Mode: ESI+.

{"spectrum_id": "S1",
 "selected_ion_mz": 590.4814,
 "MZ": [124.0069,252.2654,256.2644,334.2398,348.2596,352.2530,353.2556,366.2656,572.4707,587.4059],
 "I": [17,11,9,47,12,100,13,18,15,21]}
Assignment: Precursor loses H2O to 572.4707. Formula: undetermined. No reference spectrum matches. Observed at 6.2 min.

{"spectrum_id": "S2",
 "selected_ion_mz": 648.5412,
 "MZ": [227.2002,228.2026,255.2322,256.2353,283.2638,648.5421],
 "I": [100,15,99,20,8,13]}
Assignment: Ranked ion formulas (unconfirmed): C36H74NO8+ (68% of fragment height). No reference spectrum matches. Observed at 8.4 min.

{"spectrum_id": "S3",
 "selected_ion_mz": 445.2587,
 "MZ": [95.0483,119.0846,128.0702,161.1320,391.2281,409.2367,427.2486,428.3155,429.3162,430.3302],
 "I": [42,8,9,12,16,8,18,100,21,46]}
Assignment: Precursor loses H2O to 427.2486. Low-mass fragments fit 161.1320 C12H17+, 119.0846 C9H11+. Formula: undetermined. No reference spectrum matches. Observed at 3.1 min.

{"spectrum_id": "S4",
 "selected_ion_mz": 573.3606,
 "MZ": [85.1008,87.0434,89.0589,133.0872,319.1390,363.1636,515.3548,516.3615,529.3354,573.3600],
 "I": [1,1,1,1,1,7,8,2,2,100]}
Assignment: C28H54NaO10+; most likely C28H54O10 as [M+Na]+. No structure assigned. Estimated probability 0.90. Observed at 5.2 min.
Chance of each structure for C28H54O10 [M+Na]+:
  CCCCCCCCCCCCCC(=O)OCCOCCOCCOCCOCCOCCOCC(=O)O (in silico): 0.22
  none of these: 0.78

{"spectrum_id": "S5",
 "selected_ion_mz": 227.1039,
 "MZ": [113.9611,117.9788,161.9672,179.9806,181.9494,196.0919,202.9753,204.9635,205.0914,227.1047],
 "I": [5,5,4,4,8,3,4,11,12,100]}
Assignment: Formula: undetermined. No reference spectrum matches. Observed at 0.8 min.

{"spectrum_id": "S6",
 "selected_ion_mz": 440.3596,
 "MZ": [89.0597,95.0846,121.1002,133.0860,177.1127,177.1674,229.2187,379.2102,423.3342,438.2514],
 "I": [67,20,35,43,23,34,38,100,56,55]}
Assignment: Ion formula probably C22H50NO7+. A better scan would help confirm this. Observed at 4.2 min.

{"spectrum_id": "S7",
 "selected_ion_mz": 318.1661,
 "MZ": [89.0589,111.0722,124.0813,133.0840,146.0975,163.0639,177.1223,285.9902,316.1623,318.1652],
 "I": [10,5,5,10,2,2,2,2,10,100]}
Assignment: Low-mass fragments fit 89.0589 C4H9O2+. Commonly read as 89.0589 (polyethylene glycol unit), though other structures fit. Formula: undetermined. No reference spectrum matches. Observed at 2.2 min.

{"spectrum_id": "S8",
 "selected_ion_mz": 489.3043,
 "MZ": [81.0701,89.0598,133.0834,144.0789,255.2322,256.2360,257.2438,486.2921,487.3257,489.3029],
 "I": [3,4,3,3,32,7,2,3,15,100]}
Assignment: Low-mass fragments fit 89.0598 C4H9O2+, 81.0701 C6H9+. Formula: undetermined. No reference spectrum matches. Observed at 4.9 min.

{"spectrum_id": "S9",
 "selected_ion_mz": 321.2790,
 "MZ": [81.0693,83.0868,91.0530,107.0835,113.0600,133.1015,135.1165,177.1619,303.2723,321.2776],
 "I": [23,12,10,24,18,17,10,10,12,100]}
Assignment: Composition C21H37O2+; not identified further. Observed at 5.4 min.

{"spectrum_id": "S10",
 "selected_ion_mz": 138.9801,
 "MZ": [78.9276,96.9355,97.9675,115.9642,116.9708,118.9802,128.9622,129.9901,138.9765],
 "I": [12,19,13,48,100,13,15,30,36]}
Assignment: Likely inorganic or metal-containing ion. Estimated probability 0.80. Observed at 12.7 min.

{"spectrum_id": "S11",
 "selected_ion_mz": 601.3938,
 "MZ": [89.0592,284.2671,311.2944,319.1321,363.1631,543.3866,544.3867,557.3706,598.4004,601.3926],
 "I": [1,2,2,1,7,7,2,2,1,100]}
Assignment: Assigned ions: 311.2944 C20H39O2+, 89.0592 C4H9O2+. [M+Na]+ of C30H58O10; probably CCCCCCCCCCCCCCCC(=O)OCCOCCOCCOCCOCCOCCOCC(=O)O or a near isomer. Estimated probability 0.73. Observed at 5.9 min.
Chance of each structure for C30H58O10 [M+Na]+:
  CCCCCCCCCCCCCCCC(=O)OCCOCCOCCOCCOCCOCCOCC(=O)O: 0.73
  none of these: 0.27

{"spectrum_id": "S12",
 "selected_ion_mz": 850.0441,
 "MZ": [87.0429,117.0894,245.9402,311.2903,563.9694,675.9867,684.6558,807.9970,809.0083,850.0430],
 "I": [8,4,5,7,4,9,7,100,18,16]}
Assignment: Precursor loses C3H6 to 807.9970. Low-mass fragments fit 87.0429 C4H7O2+. Formula: undetermined. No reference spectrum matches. Observed at 12.0 min.

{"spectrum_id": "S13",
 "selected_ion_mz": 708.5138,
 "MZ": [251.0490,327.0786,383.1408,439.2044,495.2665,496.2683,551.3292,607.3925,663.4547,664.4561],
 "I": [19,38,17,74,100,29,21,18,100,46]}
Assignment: Precursor loses C2H7N to 663.4547. Ranked ion formulas (unconfirmed): C51H66NO+ (72% of fragment height). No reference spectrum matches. Observed at 9.3 min.

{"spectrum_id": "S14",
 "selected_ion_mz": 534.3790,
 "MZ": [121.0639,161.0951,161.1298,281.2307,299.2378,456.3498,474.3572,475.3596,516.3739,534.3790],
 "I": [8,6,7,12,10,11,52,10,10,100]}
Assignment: Precursor loses C2H4O2 to 474.3572. Ion formula probably C31H52NO6+. Estimated probability 0.86. Observed at 3.2 min.
Chance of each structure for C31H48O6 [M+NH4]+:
  Fusidic acid, CC(=O)OC1CC2(C)C(CC(O)C3C4(C)CCC(O)C(C)C4CCC32C)C1=C(CCC=C(C)C)C(=O)O: 0.26
  none of these: 0.74

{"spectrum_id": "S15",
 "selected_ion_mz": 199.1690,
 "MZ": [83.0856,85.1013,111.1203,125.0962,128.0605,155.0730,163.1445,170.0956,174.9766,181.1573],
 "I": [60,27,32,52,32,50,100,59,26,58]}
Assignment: Precursor loses H2O to 181.1573. Peaks explained: 181.1573 C12H21O+, 125.0962 C8H13O+, 85.1013 C6H13+, 83.0856 C6H11+. Composition C12H23O2+; not identified further. Possibly formed in the source. Observed at 3.6 min.

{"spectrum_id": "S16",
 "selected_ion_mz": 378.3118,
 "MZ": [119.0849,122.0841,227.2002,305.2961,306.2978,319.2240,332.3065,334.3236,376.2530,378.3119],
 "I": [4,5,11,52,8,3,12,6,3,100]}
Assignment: Precursor loses CH2O2 to 332.3065. Composition C22H40N3O2+; not identified further. A better scan would help confirm this. Observed at 4.8 min.

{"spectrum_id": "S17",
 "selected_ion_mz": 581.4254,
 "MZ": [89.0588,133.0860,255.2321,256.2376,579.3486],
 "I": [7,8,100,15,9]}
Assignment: Tentatively CCCCCCCCCCCCCC(=O)OCCOCCOCCOCCOCCOCCOCCOCCO or a related isomer (C30H60O10, [M+H]+). Likely class: Fatty Acyls. Estimated probability 0.68. Observed at 5.2 min.
Chance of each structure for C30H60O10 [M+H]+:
  CCCCCCCCCCCCCC(=O)OCCOCCOCCOCCOCCOCCOCCOCCO: 0.68
  none of these: 0.32

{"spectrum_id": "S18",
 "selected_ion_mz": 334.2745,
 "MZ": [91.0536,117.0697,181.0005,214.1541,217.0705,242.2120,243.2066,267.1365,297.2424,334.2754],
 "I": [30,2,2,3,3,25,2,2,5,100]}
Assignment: Low-mass fragments fit 117.0697 C9H9+, 91.0536 C7H7+. Commonly read as 91.0536 (benzyl or tropylium), though other structures fit. Ranked ion formulas (unconfirmed): C21H36NO2+ (49% of fragment height). If right, neutral C21H35NO2, [M+H]+. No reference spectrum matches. Observed at 3.2 min.

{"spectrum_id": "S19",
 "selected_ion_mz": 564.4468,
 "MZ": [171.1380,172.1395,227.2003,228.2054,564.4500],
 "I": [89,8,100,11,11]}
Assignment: Tentatively CCCCCCCCCCCC(=O)OCCOCCOCCOCCOCCOC(=O)CCCCCCC or a related isomer (C30H58O8, [M+NH4]+). Likely class: Glycerolipids. Estimated probability 0.53. Observed at 6.9 min.
Chance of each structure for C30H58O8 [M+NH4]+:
  CCCCCCCCCCCC(=O)OCCOCCOCCOCCOCCOC(=O)CCCCCCC: 0.42
  CCCCCCCCCCCC(=O)OCCOCCOCCOCCOCCOC(=O)C(CC)CCCC: 0.07
  none of these: 0.51

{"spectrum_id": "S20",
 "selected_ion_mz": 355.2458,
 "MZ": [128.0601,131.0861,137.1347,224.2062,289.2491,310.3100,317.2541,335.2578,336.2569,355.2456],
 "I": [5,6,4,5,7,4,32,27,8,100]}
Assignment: Formula: undetermined. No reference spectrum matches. Observed at 4.8 min.

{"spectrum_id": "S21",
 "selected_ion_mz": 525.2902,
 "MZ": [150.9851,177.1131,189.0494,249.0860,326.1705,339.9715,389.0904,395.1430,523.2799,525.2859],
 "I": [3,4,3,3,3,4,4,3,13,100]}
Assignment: Ion formula probably C22H46NaO12+. Another ion of the same compound would help confirm this. Observed at 2.2 min.

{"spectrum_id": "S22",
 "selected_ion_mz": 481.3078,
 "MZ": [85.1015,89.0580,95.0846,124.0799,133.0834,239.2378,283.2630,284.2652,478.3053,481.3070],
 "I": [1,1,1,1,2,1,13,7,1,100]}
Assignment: Low-mass fragments fit 95.0846 C7H11+, 85.1015 C6H13+. Formula: undetermined. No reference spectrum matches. Observed at 5.5 min.

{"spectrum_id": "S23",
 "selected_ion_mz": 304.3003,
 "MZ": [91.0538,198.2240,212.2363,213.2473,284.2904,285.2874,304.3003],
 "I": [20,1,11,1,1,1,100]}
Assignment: Low-mass fragments fit 91.0538 C7H7+. Commonly read as 91.0538 (benzyl or tropylium), though other structures fit. Ranked ion formulas (unconfirmed): C21H38N+ (41% of fragment height). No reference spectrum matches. Observed at 4.9 min.

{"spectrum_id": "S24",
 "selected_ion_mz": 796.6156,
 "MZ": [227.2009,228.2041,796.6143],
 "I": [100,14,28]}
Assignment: C42H86NO12+; most likely C42H82O12 as [M+NH4]+. No structure assigned. Estimated probability 0.90. Observed at 7.3 min.
Chance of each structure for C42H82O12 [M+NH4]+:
  CCCCCCCCCCCC(=O)OCCOCCOCCOCCOCCOCCOCCOCCOCCOC(=O)CCCCCCCCCCC: 0.52
  CCCCCCCCCCCCCC(=O)OCCOCCOCCOCCOCCOCCOCCOCCOCCOC(=O)CCCCCCCCC (in silico): 0.03
  none of these: 0.45

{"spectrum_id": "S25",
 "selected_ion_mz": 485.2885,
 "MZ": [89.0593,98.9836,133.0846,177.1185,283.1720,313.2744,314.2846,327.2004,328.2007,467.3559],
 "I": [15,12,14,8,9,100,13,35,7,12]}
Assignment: Main product ions: 313.2744 C19H37O3+, 133.0846 C6H13O3+, 98.9836 H4O4P+, 89.0593 C4H9O2+. Probably LPG 16:0, C22H45O9P, as [M+H]+. Estimated probability 0.75. Observed at 4.1 min.

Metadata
Organism or sample type: Homo sapiens
MS platform: maXis
Method: maXis QTOF LC-MS
Data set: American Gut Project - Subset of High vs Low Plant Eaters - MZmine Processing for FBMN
Tags: Metabolomics, Feature Based Molecular Networking
Repository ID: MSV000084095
